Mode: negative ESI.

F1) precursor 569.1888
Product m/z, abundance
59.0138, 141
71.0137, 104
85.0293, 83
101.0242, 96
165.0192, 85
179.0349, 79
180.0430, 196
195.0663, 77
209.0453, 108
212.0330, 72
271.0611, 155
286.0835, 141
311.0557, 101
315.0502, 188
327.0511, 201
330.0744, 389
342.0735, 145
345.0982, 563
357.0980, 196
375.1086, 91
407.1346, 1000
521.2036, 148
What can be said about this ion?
Main product ions: 407.1346 C20H23O9-, 345.0982 C18H17O7-. Ion formula probably C26H33O14-. (p = 0.84). CE 27.5.

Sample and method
Organism listed for the study: Selaginella moellendorffii
Mass spectrometer: Q Exactive
Title: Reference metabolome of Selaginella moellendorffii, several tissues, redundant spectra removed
